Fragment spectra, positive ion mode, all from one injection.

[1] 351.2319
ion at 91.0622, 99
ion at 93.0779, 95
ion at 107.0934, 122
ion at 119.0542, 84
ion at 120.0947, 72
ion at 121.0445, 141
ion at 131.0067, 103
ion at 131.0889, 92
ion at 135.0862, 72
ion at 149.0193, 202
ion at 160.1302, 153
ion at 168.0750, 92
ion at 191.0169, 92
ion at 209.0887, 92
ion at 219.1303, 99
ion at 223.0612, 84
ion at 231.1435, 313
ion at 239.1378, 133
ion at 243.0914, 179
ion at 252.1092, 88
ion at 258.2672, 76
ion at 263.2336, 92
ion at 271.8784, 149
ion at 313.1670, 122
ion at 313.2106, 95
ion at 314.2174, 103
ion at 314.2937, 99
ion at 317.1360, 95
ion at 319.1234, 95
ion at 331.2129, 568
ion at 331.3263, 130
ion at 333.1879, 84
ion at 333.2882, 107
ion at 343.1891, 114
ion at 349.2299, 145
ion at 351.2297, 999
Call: The ion is C22H32NaO2+. This ion alone may not settle the call. Much of the strong signal is not assigned to this ion. Elutes at 7.0 min.

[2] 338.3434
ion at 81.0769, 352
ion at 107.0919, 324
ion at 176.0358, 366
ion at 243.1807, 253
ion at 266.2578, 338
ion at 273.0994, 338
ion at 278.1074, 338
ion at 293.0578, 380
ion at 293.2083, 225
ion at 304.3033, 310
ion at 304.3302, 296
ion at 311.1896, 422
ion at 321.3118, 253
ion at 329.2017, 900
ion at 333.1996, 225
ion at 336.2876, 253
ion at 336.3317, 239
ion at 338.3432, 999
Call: Ion formula probably C22H44NO+. A better scan would help confirm this. Elutes at 7.0 min.

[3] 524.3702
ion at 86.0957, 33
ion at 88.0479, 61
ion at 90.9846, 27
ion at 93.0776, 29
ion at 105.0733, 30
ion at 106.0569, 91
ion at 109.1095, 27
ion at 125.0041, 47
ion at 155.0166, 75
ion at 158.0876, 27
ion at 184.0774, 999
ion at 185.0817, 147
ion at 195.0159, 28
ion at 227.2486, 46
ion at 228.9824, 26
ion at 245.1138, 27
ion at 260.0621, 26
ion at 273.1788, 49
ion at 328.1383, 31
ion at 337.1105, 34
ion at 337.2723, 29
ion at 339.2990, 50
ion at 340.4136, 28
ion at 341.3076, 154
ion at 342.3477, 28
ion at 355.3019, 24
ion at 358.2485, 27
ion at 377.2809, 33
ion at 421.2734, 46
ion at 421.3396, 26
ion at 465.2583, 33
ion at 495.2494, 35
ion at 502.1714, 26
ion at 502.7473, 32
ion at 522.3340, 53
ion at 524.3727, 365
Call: The ion is C26H55NO7P+. Elutes at 6.8 min.

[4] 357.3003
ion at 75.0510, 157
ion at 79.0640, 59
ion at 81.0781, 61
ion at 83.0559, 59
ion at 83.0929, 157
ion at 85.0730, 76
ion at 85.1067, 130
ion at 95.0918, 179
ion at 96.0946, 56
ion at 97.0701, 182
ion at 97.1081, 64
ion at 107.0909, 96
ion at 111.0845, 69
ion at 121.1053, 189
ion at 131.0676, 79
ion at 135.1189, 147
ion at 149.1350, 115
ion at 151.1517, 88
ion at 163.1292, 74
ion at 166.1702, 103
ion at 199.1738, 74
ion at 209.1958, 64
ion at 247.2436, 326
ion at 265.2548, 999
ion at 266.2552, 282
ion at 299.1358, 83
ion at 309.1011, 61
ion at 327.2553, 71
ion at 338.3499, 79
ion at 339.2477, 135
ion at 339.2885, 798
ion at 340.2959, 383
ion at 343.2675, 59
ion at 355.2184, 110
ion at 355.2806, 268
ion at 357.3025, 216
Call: The ion is C21H41O4+. Elutes at 7.1 min.
Annotated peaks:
- 247.2436: C18H31+
- 265.2548: C18H33O+ loss of C3H8O3
- 327.2553: C19H35O4+ loss of C2H6
- 339.2885: C21H39O3+ loss of H2O
- 357.3025: C21H41O4+ precursor

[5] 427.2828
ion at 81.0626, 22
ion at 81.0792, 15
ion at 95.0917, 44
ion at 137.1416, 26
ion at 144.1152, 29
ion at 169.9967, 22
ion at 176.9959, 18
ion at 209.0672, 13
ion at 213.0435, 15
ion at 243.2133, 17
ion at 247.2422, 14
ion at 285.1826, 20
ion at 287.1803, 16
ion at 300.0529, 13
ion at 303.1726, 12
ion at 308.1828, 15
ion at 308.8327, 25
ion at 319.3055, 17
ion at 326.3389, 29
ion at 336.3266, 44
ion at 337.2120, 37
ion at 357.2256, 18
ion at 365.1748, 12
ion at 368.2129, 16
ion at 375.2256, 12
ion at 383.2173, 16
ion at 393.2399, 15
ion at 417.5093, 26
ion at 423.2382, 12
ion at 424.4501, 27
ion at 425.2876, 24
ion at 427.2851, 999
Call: Ion formula probably C25H40NaO4+. A better scan would help confirm this. Elutes at 6.8 min.

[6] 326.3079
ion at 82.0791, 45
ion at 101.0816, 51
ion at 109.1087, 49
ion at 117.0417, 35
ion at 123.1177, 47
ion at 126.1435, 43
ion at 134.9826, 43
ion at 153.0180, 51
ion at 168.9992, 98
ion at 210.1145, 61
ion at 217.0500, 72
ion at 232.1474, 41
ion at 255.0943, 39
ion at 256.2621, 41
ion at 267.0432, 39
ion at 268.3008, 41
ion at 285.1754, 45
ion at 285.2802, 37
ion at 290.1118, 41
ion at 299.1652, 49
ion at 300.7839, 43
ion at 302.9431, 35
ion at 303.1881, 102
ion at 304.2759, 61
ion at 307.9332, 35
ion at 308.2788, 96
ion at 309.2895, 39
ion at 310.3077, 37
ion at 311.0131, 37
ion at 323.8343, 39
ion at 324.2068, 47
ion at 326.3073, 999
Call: The ion is C20H40NO2+. A better scan would help confirm this. Elutes at 6.8 min.

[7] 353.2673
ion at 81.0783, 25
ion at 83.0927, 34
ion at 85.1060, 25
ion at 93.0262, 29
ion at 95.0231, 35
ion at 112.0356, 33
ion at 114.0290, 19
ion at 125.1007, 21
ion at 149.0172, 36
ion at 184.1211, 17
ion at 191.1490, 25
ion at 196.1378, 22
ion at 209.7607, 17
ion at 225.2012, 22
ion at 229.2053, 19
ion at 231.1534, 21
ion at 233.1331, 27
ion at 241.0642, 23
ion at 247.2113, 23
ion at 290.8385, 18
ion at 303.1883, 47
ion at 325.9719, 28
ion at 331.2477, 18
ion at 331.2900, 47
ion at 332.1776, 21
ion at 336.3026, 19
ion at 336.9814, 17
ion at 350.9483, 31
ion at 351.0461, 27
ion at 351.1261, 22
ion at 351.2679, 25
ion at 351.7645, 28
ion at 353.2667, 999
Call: Ion formula probably C21H37O4+. A better scan would help confirm this. Elutes at 6.9 min.

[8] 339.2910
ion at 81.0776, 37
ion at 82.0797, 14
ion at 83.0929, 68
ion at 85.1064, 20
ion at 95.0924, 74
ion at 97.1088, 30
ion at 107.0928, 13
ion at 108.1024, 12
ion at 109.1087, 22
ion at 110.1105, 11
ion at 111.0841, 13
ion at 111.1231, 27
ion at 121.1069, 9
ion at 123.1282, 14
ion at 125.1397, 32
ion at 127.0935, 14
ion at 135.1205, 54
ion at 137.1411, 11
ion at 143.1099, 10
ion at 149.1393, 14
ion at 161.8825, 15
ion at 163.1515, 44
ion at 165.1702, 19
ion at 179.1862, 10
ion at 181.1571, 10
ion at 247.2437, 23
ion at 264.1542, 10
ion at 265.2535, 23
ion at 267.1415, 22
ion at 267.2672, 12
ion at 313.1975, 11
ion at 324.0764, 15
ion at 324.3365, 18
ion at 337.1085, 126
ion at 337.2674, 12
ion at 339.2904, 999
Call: The ion is C21H39O3+. A better scan would help confirm this. Elutes at 7.1 min.

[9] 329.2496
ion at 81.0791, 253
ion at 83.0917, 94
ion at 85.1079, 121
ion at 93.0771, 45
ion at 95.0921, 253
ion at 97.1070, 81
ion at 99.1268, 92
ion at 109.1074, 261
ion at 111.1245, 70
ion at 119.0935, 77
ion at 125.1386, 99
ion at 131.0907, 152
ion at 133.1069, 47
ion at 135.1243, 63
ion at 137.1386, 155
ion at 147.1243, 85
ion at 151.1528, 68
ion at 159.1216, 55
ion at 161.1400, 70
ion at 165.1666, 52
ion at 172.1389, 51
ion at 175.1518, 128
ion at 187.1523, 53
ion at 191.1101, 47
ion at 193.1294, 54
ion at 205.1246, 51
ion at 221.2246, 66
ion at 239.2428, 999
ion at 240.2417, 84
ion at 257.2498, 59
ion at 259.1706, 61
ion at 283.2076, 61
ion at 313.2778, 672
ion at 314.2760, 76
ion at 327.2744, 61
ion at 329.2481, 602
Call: The ion is C22H33O2+. A better scan would help confirm this. Much of the strong signal is not assigned to this ion. Elutes at 7.0 min.

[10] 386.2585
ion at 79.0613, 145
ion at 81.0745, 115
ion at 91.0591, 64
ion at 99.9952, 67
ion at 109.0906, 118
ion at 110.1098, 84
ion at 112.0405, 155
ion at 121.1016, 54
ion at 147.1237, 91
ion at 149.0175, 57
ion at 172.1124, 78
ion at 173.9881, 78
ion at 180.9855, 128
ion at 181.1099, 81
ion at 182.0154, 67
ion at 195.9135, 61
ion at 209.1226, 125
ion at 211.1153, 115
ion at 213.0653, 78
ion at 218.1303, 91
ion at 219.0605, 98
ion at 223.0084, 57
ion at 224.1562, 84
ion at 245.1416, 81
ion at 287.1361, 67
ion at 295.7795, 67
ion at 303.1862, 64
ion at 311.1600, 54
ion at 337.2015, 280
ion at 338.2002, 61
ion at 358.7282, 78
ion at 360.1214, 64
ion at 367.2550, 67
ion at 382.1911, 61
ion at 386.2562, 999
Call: By mass alone: 172.1124 C12H14N+, 147.1237 C5H15N4O+, 121.1016 C9H13+, 112.0405 C5H6NO2+. Elutes at 6.7 min.

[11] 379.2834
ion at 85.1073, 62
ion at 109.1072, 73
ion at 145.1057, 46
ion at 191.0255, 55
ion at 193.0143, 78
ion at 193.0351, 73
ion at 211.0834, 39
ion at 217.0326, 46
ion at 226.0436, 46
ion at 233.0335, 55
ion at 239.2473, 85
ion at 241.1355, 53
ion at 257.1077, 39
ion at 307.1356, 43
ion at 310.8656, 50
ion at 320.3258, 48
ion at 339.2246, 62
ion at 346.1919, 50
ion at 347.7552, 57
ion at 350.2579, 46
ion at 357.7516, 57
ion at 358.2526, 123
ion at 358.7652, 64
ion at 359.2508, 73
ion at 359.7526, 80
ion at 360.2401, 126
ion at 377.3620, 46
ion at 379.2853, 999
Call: Ion formula probably C23H39O4+. A better scan would help confirm this. Elutes at 7.0 min.

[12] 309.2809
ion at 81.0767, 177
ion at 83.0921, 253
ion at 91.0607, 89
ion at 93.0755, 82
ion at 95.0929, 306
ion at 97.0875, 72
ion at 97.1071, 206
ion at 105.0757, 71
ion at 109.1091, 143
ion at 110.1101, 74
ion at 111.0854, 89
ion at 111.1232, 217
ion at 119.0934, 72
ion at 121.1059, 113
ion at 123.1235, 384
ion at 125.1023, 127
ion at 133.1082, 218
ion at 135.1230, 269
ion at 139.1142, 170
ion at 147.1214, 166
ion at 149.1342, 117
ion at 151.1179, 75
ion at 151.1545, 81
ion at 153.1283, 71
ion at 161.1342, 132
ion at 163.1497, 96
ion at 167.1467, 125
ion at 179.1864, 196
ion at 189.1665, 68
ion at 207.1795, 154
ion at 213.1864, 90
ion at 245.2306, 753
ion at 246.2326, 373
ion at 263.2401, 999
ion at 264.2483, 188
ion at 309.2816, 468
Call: The ion is C20H37O2+. A better scan would help confirm this. Much of the strong signal is not assigned to this ion. Elutes at 7.1 min.

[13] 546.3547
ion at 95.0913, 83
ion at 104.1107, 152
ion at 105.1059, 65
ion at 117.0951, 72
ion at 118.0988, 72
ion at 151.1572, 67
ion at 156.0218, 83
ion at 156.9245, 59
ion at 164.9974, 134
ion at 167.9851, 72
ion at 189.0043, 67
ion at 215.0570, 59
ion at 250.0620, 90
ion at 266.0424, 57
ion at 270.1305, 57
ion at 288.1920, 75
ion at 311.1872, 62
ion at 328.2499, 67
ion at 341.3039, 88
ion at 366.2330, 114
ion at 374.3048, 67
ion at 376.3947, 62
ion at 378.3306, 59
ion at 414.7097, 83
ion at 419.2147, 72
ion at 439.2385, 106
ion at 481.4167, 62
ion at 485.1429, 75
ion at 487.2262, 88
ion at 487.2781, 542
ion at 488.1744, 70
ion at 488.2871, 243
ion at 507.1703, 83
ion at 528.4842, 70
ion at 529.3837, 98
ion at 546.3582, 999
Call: A weak lead: LPC 18:0 or its isomer PC O-18:0, C26H54NO7P, [M+Na]+. Elutes at 7.0 min.

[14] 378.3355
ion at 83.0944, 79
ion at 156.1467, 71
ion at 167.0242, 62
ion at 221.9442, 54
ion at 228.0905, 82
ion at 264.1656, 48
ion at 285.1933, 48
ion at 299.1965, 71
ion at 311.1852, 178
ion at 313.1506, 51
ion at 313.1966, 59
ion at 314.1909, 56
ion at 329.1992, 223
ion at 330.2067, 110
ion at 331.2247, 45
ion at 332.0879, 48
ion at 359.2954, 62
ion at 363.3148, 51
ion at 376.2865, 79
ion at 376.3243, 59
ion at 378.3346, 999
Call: The ion is C22H45NNaO2+. This ion alone may not settle the call. Elutes at 7.0 min.

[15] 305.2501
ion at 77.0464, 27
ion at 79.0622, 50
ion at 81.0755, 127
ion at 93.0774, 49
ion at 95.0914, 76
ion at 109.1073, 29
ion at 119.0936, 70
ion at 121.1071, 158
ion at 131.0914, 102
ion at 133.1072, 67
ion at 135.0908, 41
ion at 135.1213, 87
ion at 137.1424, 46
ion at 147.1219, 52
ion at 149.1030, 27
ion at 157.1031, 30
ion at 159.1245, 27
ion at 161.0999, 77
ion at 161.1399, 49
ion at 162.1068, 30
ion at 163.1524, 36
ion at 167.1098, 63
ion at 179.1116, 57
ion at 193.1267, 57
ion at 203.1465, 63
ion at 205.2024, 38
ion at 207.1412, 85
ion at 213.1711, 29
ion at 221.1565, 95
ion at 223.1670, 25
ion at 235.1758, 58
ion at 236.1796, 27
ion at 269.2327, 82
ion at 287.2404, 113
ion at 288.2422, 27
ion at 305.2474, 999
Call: Ion formula probably C20H33O2+. Elutes at 7.1 min.

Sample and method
Sample origin: Homo sapiens
Acquired on: impact
This injection: time: day 6; material: feces; method: C18 reverse phase, ESI positive, Maxis Impact HD; clinical group: healthy; extract: ethanol-water (9:1)
Study: Malawi Legume Study
MassIVE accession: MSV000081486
